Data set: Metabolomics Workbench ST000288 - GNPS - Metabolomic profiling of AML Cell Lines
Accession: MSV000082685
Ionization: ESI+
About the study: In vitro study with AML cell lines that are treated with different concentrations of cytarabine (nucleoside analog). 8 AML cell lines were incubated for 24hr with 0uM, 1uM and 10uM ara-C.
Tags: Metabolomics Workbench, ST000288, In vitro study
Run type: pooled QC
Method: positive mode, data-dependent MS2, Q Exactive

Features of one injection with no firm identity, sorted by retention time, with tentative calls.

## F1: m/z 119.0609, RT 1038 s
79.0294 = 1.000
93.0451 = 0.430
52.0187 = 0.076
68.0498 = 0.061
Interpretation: Best ion formula, uncertain: C7H7N2+. (p = 0.81).
Assigned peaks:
  93.0451: C5H5N2+ (loss of C2H2)
  79.0294: C4H3N2+ (loss of C3H4)
  52.0187: C3H2N+ (loss of C4H5N)

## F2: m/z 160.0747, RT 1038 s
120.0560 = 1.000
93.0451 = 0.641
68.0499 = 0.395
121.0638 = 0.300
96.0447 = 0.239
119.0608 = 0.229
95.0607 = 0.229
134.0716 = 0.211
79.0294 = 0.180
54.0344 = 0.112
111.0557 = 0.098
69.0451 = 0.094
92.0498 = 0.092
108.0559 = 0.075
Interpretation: No annotation.

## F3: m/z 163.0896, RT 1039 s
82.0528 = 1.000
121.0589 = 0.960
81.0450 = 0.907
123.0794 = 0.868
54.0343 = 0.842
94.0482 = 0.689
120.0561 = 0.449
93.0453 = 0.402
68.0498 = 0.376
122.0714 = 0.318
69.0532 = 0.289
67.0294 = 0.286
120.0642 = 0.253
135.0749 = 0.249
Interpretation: Not annotated.

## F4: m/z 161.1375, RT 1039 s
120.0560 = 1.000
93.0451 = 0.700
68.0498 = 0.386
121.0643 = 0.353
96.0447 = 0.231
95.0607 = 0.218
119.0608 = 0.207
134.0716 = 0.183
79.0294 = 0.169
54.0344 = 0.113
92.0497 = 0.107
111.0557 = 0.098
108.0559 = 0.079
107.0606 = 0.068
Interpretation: No confident match or formula.

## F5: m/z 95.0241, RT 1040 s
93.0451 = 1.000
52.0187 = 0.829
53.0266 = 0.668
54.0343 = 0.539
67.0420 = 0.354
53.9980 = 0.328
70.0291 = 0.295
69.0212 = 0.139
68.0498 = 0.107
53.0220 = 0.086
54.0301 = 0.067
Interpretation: Precursor loses HNCO to 52.0187.

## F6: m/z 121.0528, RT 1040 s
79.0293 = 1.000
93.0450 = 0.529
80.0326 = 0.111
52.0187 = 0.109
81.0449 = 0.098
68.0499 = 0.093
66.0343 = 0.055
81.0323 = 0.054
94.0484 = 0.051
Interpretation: Unknown.

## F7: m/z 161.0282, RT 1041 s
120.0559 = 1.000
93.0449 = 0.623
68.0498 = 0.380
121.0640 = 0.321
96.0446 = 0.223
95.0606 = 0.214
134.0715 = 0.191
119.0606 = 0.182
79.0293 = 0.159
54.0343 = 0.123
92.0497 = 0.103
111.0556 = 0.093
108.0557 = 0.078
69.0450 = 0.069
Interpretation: No confident match or formula.

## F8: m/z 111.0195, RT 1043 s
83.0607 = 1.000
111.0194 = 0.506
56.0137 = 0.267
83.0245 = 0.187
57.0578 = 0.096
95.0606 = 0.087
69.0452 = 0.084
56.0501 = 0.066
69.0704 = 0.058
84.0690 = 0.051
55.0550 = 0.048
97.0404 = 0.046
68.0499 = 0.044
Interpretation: Precursor loses CO to 83.0245.

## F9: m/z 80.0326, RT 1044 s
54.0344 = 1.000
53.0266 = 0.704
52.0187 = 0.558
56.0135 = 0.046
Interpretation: Ion formula C4H3N2+; adduct and structure open. The selected precursor is its M+1 isotope peak. (p = 0.94)

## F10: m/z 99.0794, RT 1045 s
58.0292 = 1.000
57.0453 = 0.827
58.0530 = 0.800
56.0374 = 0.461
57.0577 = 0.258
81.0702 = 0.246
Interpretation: No confident match or formula.
